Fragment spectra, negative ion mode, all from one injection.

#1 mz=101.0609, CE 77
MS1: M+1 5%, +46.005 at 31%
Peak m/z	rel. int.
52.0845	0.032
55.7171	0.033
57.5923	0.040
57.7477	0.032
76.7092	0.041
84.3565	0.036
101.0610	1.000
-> Ion formula C5H9O2-; adduct and structure open. This scan alone may not settle the call. It comes off at 2 s.

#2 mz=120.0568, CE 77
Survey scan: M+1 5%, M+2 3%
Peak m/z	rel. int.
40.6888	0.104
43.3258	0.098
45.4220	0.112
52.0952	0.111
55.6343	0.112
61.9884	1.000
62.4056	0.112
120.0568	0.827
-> Ion formula C6H6N3-; adduct and structure open. This scan alone may not settle the call. Some main peaks are unassigned, so the spectrum may be mixed. It comes off at 3 s.

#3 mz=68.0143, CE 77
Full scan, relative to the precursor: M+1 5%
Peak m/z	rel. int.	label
42.1872	0.052
44.6791	0.053
50.0037	0.546	C3N- loss of H2O
59.8482	0.055
63.7894	0.050
68.0143	1.000	C3H2NO- (precursor)
-> C3H2NO-; most likely C3H3NO as [M-H]-. No structure assigned. This scan alone may not settle the call. It comes off at 3 s.

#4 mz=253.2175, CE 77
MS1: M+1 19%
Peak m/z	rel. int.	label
79.9497	0.073
209.1545	0.284	C13H21O2- loss of C3H8
214.9955	0.080
253.2180	1.000	C16H29O2- (precursor)
-> C16H29O2-; most likely C16H30O2 as [M-H]-. No structure assigned. It comes off at 4 s.

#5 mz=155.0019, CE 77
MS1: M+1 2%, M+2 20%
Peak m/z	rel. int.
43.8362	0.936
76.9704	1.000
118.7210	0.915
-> Best ion formula, uncertain: C3H7O5S-. This scan alone may not settle the call. It comes off at 2 s.

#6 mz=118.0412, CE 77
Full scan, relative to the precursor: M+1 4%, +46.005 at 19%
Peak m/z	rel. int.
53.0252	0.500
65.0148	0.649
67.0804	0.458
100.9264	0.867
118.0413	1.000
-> C6H4N3-; most likely C6H5N3 as [M-H]-. No structure assigned. It comes off at 3 s.

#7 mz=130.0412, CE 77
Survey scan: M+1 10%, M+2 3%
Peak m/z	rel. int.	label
62.9608	0.126
65.0146	0.235	C3HN2- loss of C4H3N
89.0146	0.262
130.0408	1.000	C7H4N3- (precursor)
-> C7H4N3-; most likely C7H5N3 as [M-H]-. No structure assigned. It comes off at 3 s.
Candidates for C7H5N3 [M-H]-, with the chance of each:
  2-(1,3-dihydropyrrol-2-ylidene)propanedinitrile, N#CC(C#N)=C1CC=CN1, p=0.09
  2-methylprop-1-ene-1,1,3-tricarbonitrile, CC(CC#N)=C(C#N)C#N, p=0.06
  3-(1-methylpyrazol-3-yl)prop-2-ynenitrile, Cn1ccc(C#CC#N)n1, p=0.05
  something else, p=0.80

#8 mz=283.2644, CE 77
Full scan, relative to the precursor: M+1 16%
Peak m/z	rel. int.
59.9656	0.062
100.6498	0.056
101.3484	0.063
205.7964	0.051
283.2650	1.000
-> Ion formula C18H35O2-; adduct and structure open. This scan alone may not settle the call. It comes off at 4 s.

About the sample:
Organism or sample type: Escherichia coli
Mass spectrometer: Thermo Orbitrap Exploris 240
Time: 4 h
Strain: clinical isolate
Material: bacterial cell pellet
Dose: 4x MIC
Project: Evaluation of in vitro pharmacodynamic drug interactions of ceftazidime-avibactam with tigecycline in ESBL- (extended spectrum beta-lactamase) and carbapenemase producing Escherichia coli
